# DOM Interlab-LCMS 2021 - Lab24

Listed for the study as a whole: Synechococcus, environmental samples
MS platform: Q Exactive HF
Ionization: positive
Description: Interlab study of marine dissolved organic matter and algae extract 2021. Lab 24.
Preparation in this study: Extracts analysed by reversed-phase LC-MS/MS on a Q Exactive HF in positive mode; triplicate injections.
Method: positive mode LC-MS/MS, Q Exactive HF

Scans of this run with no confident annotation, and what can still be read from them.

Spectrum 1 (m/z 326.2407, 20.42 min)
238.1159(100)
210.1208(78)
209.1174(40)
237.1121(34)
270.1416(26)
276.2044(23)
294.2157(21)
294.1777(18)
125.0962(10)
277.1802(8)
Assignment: Precursor loses CH4O to 294.2157. Low-mass fragments fit 125.0962 C8H13O+.

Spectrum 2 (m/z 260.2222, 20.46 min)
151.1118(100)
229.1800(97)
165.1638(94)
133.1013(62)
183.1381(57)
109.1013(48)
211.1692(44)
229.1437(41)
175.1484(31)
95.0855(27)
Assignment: Likely formula C14H26O3 ([M+NH4]+, ion C14H30NO3+).
Peak assignments: 95.0855 C7H11+; 109.1013 C8H13+; 133.1013 C10H13+; 165.1638 C12H21+; 175.1484 C13H19+; 183.1381 C11H19O2+; 211.1692 C13H23O2+; 229.1800 C13H25O3+

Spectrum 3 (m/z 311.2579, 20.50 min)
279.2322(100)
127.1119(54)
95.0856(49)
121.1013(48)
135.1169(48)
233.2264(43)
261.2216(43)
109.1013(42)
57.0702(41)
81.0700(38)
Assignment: Probably FA 18:2;O methyl ester, C19H34O3, as [M+H]+.
Peak assignments: 57.0702 C4H9+; 81.0700 C6H9+; 95.0856 C7H11+; 109.1013 C8H13+; 121.1013 C9H13+; 127.1119 C8H15O+; 135.1169 C10H15+; 233.2264 C17H29+; 261.2216 C18H29O+; 279.2322 C18H31O2+

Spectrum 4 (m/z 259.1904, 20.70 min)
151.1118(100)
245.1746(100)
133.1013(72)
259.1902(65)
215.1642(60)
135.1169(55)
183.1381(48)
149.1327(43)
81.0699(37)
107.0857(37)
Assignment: Composition C14H27O4+; not identified further.
Peak assignments: 81.0699 C6H9+; 107.0857 C8H11+; 133.1013 C10H13+; 135.1169 C10H15+; 149.1327 C11H17+; 183.1381 C11H19O2+; 215.1642 C12H23O3+; 245.1746 C13H25O4+; 259.1902 C14H27O4+ (precursor)

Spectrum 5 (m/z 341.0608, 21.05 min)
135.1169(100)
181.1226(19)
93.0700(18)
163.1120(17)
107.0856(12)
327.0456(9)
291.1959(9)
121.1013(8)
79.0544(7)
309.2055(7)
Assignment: Low-mass fragments fit 135.1169 C10H15+, 121.1013 C9H13+, 107.0856 C8H11+, 93.0700 C7H9+, 79.0544 C6H7+. Tentative formulas, best first: C13H18BrN4O2+ (88% of fragment height).

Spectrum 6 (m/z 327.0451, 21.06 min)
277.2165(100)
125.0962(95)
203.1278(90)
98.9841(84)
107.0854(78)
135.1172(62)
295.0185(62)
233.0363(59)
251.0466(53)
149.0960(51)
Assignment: Precursor loses CH4O to 295.0185. Low-mass fragments fit 125.0962 C8H13O+, 107.0854 C8H11+.

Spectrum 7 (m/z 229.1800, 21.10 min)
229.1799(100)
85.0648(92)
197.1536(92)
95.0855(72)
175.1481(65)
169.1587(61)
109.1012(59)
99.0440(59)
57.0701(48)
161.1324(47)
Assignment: Composition C13H25O3+; not identified further. A better scan would help confirm this.
Peak assignments: 57.0701 C4H9+; 85.0648 C5H9O+; 95.0855 C7H11+; 99.0440 C5H7O2+; 109.1012 C8H13+; 161.1324 C12H17+; 169.1587 C11H21O+; 175.1481 C13H19+; 197.1536 C12H21O2+; 229.1799 C13H25O3+ (precursor)

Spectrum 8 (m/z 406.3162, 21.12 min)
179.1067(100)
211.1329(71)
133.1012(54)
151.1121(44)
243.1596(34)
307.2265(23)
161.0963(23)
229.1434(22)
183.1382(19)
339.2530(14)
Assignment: Tentative composition C21H44NO6+.
Peak assignments: 133.1012 C10H13+; 151.1121 C10H15O+; 161.0963 C11H13O+; 179.1067 C11H15O2+; 183.1382 C11H19O2+; 211.1329 C12H19O3+; 307.2265 C19H31O3+; 339.2530 C20H35O4+

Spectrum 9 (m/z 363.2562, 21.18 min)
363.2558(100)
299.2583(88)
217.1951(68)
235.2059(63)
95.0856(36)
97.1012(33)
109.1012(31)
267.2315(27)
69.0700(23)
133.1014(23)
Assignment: Low-mass fragments fit 133.1014 C10H13+, 109.1012 C8H13+, 97.1012 C7H13+, 95.0856 C7H11+, 69.0700 C5H9+. Tentative formulas, best first: C19H39O4S+ (96% of fragment height).

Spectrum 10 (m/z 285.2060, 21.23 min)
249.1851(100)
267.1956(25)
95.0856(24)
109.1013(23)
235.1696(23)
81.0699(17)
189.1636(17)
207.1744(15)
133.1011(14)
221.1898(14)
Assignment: Composition C16H29O4+; not identified further. A better scan would help confirm this.
Peak assignments: 81.0699 C6H9+; 95.0856 C7H11+; 109.1013 C8H13+; 133.1011 C10H13+; 189.1636 C14H21+; 207.1744 C14H23O+; 221.1898 C15H25O+; 235.1696 C15H23O2+; 249.1851 C16H25O2+; 267.1956 C16H27O3+

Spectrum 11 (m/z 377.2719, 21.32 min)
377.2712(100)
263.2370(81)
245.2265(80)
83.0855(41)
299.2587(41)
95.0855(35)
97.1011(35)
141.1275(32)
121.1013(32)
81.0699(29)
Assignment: Tentative formulas, best first: C20H41O4S+ (96% of fragment height). The first would be C20H40O4S as [M+H]+. Under C20H41O4S+: fragment formulas: 299.2587 C18H35O3+, 263.2370 C18H31O+, 245.2265 C18H29+, 141.1275 C9H17O+, 121.1013 C9H13+, 97.1011 C7H13+, 95.0855 C7H11+, 83.0855 C6H11+, 81.0699 C6H9+.

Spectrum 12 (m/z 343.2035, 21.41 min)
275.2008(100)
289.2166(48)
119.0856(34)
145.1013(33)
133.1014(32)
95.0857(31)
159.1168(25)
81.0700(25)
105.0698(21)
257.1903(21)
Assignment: Low-mass fragments fit 159.1168 C12H15+, 145.1013 C11H13+, 133.1014 C10H13+, 119.0856 C9H11+, 105.0698 C8H9+, 95.0857 C7H11+, 81.0700 C6H9+.

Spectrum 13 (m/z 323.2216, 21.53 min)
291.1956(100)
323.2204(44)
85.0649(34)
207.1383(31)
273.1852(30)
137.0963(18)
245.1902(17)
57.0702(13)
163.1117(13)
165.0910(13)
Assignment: Tentatively the lipid FA 18:4;O2 methyl ester (C19H30O4, [M+H]+).
Peak assignments: 57.0702 C4H9+; 85.0649 C5H9O+; 137.0963 C9H13O+; 163.1117 C11H15O+; 165.0910 C10H13O2+; 207.1383 C13H19O2+; 245.1902 C17H25O+; 273.1852 C18H25O2+; 291.1956 C18H27O3+; 323.2204 C19H31O4+ (precursor)

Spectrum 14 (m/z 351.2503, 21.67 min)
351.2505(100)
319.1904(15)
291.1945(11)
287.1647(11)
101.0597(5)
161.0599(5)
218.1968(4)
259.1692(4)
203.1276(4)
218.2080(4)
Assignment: Composition C19H36NaO4+; not identified further. This ion alone may not settle the call.

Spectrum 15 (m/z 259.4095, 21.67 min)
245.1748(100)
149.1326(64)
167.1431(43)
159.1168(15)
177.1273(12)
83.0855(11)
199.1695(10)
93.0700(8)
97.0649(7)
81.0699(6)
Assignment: Unknown.

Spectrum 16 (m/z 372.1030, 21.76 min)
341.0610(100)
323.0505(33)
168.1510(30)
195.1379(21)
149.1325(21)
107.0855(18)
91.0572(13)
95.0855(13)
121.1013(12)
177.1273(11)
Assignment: Precursor loses CH5N to 341.0610. Low-mass fragments fit 149.1325 C11H17+, 121.1013 C9H13+, 107.0855 C8H11+, 95.0855 C7H11+. Tentative formulas, best first: C13H23N3NaO4S2+ (81% of fragment height).

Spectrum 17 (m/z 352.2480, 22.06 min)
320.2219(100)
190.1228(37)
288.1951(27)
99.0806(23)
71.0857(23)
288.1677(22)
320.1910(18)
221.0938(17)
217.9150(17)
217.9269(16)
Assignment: Tentative composition C20H34NO4+.
Peak assignments: 71.0857 C5H11+; 99.0806 C6H11O+; 190.1228 C12H16NO+; 288.1951 C18H26NO2+; 320.2219 C19H30NO3+

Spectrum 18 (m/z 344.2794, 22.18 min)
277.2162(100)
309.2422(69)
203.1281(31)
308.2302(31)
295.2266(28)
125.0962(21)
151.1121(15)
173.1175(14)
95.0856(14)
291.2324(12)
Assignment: Likely formula C19H34O4 ([M+NH4]+, ion C19H38NO4+).
Peak assignments: 95.0856 C7H11+; 125.0962 C8H13O+; 151.1121 C10H15O+; 173.1175 C9H17O3+; 203.1281 C10H19O4+; 277.2162 C18H29O2+; 291.2324 C19H31O2+; 295.2266 C18H31O3+; 309.2422 C19H33O3+

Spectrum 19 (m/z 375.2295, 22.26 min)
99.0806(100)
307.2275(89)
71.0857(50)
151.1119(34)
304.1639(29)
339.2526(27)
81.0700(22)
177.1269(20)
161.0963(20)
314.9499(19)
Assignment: Precursor loses HCl to 339.2526. Low-mass fragments fit 151.1119 C10H15O+, 99.0806 C6H11O+, 81.0700 C6H9+, 71.0857 C5H11+. Tentative formulas, best first: C19H36O5P+ (58% of fragment height).

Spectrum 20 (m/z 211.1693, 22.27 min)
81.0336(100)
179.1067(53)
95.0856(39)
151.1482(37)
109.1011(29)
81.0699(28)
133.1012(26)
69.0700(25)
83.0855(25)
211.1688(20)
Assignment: Composition C13H23O2+; not identified further. A better scan would help confirm this.
Peak assignments: 69.0700 C5H9+; 81.0336 C5H5O+; 81.0699 C6H9+; 83.0855 C6H11+; 95.0856 C7H11+; 109.1011 C8H13+; 133.1012 C10H13+; 151.1482 C11H19+; 211.1688 C13H23O2+ (precursor)

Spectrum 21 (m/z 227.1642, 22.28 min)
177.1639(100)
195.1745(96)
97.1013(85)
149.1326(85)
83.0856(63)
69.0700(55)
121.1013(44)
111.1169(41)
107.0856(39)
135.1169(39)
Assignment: Composition C13H23O3+; not identified further.
Peak assignments: 69.0700 C5H9+; 83.0856 C6H11+; 97.1013 C7H13+; 107.0856 C8H11+; 111.1169 C8H15+; 121.1013 C9H13+; 135.1169 C10H15+; 149.1326 C11H17+

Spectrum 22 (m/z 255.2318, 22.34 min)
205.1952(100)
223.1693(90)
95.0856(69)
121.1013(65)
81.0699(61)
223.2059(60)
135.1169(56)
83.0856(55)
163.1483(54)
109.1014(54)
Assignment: Tentatively the lipid FA 15:1 methyl ester (C16H30O2, [M+H]+).
Peak assignments: 81.0699 C6H9+; 83.0856 C6H11+; 95.0856 C7H11+; 109.1014 C8H13+; 121.1013 C9H13+; 135.1169 C10H15+; 205.1952 C15H25+; 223.2059 C15H27O+

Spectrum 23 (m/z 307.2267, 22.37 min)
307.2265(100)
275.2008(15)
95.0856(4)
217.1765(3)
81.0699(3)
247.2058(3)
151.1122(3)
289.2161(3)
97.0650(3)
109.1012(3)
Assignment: Tentative composition C19H31O3+. A better scan would help confirm this.
Peak assignments: 81.0699 C6H9+; 95.0856 C7H11+; 97.0650 C6H9O+; 109.1012 C8H13+; 151.1122 C10H15O+; 247.2058 C17H27O+; 275.2008 C18H27O2+; 289.2161 C19H29O2+; 307.2265 C19H31O3+ (precursor)

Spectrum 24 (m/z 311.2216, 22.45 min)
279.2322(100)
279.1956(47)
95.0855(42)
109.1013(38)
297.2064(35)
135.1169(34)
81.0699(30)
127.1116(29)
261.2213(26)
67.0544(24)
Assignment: Composition C18H31O4+; not identified further.
Peak assignments: 67.0544 C5H7+; 81.0699 C6H9+; 95.0855 C7H11+; 109.1013 C8H13+; 127.1116 C8H15O+; 135.1169 C10H15+; 279.1956 C17H27O3+; 297.2064 C17H29O4+

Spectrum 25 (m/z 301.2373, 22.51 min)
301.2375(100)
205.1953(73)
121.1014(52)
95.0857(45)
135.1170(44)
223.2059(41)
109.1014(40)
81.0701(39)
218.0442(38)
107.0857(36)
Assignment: Likely formula C17H32O4 ([M+H]+, ion C17H33O4+).
Peak assignments: 81.0701 C6H9+; 95.0857 C7H11+; 107.0857 C8H11+; 109.1014 C8H13+; 121.1014 C9H13+; 135.1170 C10H15+; 205.1953 C15H25+; 223.2059 C15H27O+; 301.2375 C17H33O4+ (precursor)

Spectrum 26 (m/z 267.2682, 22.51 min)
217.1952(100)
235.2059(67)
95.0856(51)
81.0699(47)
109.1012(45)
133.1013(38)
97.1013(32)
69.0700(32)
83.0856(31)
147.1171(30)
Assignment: Composition C18H35O+; not identified further.
Peak assignments: 69.0700 C5H9+; 81.0699 C6H9+; 83.0856 C6H11+; 95.0856 C7H11+; 97.1013 C7H13+; 109.1012 C8H13+

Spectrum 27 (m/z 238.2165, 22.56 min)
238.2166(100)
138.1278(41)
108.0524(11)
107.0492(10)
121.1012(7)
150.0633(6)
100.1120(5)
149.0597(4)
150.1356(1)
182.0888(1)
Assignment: Likely formula C15H27NO ([M+H]+, ion C15H28NO+).
Peak assignments: 100.1120 C6H14N+; 107.0492 C7H7O+; 121.1012 C9H13+; 138.1278 C9H16N+; 238.2166 C15H28NO+ (precursor)

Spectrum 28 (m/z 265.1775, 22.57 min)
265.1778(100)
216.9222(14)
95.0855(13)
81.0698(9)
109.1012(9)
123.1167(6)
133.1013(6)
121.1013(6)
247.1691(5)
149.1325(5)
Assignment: Low-mass fragments fit 123.1167 C9H15+, 109.1012 C8H13+, 95.0855 C7H11+, 81.0698 C6H9+.

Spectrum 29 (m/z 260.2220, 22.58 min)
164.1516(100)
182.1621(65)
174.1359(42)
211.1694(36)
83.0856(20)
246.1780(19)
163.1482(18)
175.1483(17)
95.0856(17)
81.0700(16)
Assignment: Likely formula C14H26O3 ([M+NH4]+, ion C14H30NO3+).

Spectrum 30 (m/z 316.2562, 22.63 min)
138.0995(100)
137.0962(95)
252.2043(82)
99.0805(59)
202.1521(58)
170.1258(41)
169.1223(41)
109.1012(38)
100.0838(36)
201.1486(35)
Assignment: Composition C18H35O4+; not identified further. The selected precursor is its M+1 isotope peak.
